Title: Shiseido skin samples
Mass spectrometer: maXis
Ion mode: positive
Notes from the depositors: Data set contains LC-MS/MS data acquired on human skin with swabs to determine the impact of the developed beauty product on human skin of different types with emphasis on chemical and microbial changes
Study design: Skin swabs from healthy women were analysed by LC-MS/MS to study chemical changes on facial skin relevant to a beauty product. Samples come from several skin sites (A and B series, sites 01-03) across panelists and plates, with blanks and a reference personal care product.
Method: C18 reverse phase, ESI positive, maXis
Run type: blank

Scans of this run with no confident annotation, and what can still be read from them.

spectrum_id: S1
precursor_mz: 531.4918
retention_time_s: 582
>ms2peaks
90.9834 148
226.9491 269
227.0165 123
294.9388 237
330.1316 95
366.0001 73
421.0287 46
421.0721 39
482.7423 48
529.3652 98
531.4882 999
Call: The ion is C32H64N2NaO2+. This ion alone may not settle the call.

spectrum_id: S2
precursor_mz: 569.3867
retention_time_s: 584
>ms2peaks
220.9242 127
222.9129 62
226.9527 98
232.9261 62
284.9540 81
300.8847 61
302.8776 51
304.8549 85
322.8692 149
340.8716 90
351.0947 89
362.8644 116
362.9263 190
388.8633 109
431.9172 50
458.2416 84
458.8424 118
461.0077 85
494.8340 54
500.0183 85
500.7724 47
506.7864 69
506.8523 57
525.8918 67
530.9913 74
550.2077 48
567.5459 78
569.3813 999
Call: The ion is C33H54NaO6+. This ion alone may not settle the call.

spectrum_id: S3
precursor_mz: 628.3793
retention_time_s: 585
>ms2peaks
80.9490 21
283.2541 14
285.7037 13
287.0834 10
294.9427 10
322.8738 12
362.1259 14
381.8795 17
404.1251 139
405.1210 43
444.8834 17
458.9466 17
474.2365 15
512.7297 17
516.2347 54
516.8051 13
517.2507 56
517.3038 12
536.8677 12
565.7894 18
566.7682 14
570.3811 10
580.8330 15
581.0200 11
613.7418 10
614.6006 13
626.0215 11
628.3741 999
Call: The ion is C38H50N3O5+. A better scan would help confirm this.

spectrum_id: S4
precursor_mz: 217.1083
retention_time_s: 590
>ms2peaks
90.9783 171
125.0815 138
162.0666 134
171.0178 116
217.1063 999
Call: Reads as inorganic or metal-containing ion. A better scan would help confirm this.

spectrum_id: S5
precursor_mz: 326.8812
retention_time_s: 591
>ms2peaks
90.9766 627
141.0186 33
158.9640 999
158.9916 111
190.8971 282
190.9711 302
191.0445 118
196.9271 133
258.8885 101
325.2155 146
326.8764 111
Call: Reads as inorganic or metal-containing ion. A better scan would help confirm this.

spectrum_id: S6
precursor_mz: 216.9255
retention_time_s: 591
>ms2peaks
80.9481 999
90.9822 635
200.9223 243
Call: Probably not a sample metabolite as such: salt cluster ion, C2H2O4ClNa4+. A better scan would help confirm this.

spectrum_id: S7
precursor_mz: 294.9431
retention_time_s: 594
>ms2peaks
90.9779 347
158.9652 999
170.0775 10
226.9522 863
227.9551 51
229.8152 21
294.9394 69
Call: Probably not a sample metabolite as such: salt cluster ion, C4O4F6Na3+.

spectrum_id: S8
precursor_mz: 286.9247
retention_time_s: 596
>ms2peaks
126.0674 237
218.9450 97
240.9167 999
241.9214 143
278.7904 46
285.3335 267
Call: Reads as inorganic or metal-containing ion. A better scan would help confirm this.

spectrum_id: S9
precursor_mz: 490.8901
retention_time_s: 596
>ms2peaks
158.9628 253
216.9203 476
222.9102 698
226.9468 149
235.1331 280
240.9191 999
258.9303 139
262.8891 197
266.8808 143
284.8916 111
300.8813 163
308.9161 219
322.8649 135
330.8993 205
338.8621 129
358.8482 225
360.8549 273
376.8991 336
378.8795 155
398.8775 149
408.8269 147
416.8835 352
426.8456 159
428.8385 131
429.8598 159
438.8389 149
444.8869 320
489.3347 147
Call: Neutral losses: CH2O2 to 444.8869, C5H8O4 to 358.8482. No formula scored well. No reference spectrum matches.

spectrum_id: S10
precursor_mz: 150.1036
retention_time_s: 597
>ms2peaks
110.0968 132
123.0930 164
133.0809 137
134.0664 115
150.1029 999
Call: Ion C8H12N3+, likely [M+H]+ of C8H11N3; structure open.
Chance of each structure for C8H11N3 [M+H]+: 1-methanimidoyl-4,5-dimethylpyridin-2-imine, Cc1cc(=N)n(C=N)cc1C (0.08) | Cyprodinil-TP CGA 249287, Cc1cc(C2CC2)nc(N)n1 (0.04) | 3-amino-2,5-dimethyl-1H-pyridine-2-carbonitrile, CC1=CNC(C)(C#N)C(N)=C1 (0.04) | something else (0.84)
Peak formulas, by exact mass: 110.0968 C7H12N+ (loss of CN2) | 123.0930 C7H11N2+ (loss of HCN) | 150.1029 C8H12N3+ precursor

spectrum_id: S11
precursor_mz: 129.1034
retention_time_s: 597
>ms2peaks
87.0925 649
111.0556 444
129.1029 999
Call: Ion C6H13N2O+, likely [M+H]+ of C6H12N2O; structure open. A better scan would help confirm this.
Peak formulas, by exact mass: 87.0925 C4H11N2+ (loss of C2H2O) | 129.1029 C6H13N2O+ precursor

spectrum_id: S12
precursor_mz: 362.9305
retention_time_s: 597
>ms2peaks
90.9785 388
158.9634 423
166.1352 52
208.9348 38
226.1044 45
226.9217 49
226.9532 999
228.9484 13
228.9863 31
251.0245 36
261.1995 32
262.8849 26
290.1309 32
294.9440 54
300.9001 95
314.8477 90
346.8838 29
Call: Probably not a sample metabolite as such: salt cluster ion, C2H9O10SNa6+.

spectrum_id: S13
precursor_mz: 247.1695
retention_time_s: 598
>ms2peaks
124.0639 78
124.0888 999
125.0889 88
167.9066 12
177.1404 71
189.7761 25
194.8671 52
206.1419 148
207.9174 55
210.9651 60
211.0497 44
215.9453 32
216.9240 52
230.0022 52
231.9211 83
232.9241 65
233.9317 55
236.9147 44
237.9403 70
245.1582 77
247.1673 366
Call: Tentative composition C12H19N6+. A better scan would help confirm this.
Peak formulas, by exact mass: 124.0888 C6H10N3+ | 206.1419 C10H16N5+ (loss of C2H3N) | 247.1673 C12H19N6+ precursor

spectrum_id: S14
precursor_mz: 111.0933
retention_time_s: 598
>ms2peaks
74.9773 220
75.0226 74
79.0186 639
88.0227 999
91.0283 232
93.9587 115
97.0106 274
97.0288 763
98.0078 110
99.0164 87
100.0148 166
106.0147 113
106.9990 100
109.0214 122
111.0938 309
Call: Tentative composition C6H11N2+. Much of the strong signal is not assigned to this ion.

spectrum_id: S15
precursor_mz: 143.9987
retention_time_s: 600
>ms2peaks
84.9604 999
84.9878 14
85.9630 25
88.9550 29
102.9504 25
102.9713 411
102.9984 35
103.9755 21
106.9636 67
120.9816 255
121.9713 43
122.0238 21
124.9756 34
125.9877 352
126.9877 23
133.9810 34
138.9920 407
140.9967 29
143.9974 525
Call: Reads as inorganic or metal-containing ion.

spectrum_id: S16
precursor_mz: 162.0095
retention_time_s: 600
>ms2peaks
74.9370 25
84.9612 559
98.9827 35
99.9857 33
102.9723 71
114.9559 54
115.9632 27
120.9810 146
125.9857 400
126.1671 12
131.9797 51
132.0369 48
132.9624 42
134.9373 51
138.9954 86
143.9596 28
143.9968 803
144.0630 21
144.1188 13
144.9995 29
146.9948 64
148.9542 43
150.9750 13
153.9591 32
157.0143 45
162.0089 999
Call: Reads as inorganic or metal-containing ion.
